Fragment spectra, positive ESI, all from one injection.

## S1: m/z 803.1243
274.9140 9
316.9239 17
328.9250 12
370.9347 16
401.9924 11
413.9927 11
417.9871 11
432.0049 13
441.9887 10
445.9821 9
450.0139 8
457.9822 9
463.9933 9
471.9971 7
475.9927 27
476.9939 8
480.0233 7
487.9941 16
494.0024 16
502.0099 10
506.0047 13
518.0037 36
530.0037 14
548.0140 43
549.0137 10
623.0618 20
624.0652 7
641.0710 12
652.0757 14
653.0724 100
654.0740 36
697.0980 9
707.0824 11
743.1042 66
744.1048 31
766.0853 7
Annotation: Neutral losses: C2H4O2 to 743.1042, C6H10O5 to 641.0710, C6H12O6 to 623.0618. No formula scored well. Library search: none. Eluted at 2.2 min.

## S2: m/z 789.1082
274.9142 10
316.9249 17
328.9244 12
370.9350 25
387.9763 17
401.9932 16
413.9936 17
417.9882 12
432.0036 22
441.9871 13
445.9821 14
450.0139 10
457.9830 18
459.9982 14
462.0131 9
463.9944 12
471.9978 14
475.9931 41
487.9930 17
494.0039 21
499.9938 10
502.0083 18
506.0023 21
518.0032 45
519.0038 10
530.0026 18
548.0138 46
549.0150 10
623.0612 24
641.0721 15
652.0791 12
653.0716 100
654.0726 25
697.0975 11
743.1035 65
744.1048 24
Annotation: Neutral losses: CH2O2 to 743.1035. No formula scored well. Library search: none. Eluted at 2.1 min.

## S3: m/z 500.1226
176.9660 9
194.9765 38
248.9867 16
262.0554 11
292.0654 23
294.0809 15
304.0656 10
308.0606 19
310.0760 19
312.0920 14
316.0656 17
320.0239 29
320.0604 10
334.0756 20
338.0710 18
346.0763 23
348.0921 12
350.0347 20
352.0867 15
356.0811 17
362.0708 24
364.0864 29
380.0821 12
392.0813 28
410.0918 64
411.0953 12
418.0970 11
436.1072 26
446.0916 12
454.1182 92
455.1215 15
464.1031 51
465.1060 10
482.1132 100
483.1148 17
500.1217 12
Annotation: Reads as iron adduct ion (FeC17H34NO10S+). Confidence 0.65. Eluted at 0.6 min.

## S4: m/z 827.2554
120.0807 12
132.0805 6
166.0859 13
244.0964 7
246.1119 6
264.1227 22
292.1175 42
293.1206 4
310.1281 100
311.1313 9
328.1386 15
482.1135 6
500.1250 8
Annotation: Small ions: 132.0805 C9H10N+, 120.0807 C8H10N+. No formula scored well. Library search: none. Eluted at 0.6 min.

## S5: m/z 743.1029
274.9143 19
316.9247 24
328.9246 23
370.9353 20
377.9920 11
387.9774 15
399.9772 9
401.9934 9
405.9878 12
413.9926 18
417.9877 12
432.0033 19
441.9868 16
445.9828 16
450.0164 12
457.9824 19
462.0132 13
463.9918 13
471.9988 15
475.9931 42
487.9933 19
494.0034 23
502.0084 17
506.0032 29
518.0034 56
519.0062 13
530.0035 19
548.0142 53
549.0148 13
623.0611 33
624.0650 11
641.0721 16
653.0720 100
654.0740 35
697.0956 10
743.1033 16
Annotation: Neutral losses: CH2O2 to 697.0956. No formula scored well. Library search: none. Eluted at 2.2 min.

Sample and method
Organism: Mus musculus
Mass spectrometer: Q Exactive
Study design: Primary mouse neuronal cultures were fractionated by C18 reversed-phase chromatography and the collected fractions analysed by untargeted LC-MS/MS.
Sample: extract: methanol-water (1:1), C18 fractions; method: Q Exactive, C18 reverse phase, ESI positive, data-dependent MS/MS; material: primary neuronal culture
Study: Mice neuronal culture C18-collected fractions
Tags: Mice neuronal cultures
